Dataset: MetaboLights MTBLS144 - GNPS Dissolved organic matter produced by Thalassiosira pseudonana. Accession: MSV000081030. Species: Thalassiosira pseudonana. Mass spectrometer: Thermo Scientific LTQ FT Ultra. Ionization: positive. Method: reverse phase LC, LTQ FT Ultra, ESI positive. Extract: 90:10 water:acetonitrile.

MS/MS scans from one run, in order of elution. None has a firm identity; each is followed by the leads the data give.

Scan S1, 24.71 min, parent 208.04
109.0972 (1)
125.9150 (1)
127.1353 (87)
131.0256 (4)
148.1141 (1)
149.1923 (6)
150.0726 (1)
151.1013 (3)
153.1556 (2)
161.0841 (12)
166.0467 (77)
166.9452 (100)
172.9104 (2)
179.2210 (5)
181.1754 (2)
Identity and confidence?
Reads as inorganic or metal-containing ion. A better scan would help confirm this. Confidence 0.78.

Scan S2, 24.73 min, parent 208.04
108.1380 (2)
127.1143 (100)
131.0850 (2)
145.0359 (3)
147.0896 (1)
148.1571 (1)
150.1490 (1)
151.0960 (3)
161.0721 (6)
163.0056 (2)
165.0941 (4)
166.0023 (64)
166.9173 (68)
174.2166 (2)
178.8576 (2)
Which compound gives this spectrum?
Reads as inorganic or metal-containing ion. A better scan would help confirm this. Confidence 0.78.

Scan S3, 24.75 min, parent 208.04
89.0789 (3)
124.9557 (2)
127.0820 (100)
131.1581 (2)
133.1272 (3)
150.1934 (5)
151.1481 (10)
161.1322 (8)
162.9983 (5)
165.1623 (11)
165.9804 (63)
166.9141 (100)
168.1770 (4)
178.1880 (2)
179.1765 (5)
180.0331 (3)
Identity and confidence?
Reads as inorganic or metal-containing ion. A better scan would help confirm this. Confidence 0.78.

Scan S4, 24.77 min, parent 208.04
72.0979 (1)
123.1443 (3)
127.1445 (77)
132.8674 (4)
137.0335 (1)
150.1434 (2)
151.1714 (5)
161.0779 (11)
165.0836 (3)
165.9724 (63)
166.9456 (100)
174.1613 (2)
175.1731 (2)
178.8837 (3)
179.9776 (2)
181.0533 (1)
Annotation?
Reads as inorganic or metal-containing ion. Confidence 0.80.

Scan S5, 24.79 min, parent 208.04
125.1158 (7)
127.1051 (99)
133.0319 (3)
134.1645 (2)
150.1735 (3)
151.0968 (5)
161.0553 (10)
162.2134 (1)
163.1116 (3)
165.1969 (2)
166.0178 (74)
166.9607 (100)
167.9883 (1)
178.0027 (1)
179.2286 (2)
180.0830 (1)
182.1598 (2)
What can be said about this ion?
Reads as inorganic or metal-containing ion. A better scan would help confirm this. Confidence 0.78.

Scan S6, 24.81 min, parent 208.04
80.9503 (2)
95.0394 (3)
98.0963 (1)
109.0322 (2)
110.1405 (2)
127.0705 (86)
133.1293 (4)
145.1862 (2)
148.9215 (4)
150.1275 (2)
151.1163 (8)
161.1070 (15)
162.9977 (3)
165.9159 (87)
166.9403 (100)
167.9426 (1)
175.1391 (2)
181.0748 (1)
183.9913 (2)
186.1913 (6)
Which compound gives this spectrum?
Reads as inorganic or metal-containing ion. A better scan would help confirm this. Confidence 0.78.

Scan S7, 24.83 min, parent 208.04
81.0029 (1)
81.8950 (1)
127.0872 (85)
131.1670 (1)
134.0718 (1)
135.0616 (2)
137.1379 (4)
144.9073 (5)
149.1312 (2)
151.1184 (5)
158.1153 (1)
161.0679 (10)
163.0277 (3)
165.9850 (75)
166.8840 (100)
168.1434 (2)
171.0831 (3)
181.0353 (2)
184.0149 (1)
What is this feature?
Reads as inorganic or metal-containing ion. A better scan would help confirm this. Confidence 0.78.

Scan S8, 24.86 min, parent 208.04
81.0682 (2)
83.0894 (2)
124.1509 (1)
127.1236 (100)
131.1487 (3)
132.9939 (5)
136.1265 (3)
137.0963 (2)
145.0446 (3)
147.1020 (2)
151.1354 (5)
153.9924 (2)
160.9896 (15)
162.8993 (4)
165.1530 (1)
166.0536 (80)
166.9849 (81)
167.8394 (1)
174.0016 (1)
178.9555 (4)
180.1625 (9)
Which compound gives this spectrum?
Reads as inorganic or metal-containing ion. A better scan would help confirm this. Confidence 0.78.

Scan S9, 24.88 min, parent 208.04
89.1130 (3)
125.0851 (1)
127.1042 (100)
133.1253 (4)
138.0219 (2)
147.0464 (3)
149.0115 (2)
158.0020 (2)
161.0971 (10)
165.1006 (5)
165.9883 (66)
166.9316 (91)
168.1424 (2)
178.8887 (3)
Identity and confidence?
Reads as inorganic or metal-containing ion. A better scan would help confirm this. Confidence 0.78.

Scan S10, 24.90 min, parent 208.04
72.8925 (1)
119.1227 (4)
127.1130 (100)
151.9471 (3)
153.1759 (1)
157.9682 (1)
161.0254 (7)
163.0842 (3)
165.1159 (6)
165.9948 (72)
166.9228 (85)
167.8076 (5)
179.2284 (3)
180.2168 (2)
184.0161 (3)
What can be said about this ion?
Reads as inorganic or metal-containing ion. A better scan would help confirm this. Confidence 0.78.

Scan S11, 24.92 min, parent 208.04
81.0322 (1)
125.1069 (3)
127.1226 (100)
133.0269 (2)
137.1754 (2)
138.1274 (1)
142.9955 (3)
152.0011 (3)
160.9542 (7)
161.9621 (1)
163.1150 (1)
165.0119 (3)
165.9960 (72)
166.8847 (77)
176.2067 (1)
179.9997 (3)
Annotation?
Reads as inorganic or metal-containing ion. A better scan would help confirm this. Confidence 0.78.

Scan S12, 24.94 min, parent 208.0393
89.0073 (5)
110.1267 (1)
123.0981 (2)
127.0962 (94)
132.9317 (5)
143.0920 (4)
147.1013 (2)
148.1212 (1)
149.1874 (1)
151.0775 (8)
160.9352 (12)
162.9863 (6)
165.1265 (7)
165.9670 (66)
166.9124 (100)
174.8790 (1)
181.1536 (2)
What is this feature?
Reads as inorganic or metal-containing ion. Confidence 0.80.

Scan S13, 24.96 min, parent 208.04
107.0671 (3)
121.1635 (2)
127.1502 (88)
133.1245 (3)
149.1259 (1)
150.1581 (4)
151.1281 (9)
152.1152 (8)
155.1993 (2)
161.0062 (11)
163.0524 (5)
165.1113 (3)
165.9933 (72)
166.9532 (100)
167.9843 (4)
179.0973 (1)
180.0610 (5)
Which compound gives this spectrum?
Reads as inorganic or metal-containing ion. A better scan would help confirm this. Confidence 0.78.

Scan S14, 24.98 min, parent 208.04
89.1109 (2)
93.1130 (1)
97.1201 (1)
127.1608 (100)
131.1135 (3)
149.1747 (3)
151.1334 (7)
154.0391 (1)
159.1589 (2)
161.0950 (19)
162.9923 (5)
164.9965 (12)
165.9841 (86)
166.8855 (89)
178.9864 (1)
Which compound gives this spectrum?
Reads as inorganic or metal-containing ion. Confidence 0.80.

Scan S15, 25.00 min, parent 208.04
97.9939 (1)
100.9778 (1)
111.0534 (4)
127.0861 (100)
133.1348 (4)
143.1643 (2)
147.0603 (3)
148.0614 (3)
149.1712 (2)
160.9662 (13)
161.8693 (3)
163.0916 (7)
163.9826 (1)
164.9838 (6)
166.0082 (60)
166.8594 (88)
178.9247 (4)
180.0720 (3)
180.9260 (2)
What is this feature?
Reads as inorganic or metal-containing ion. A better scan would help confirm this. Confidence 0.70.

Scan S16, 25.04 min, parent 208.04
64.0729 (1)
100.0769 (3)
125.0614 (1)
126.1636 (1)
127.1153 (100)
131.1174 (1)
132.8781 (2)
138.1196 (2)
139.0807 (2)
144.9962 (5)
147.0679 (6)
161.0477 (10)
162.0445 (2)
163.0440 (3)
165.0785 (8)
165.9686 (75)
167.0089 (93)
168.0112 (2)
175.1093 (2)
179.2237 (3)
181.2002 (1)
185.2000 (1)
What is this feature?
Reads as inorganic or metal-containing ion. A better scan would help confirm this. Confidence 0.78.
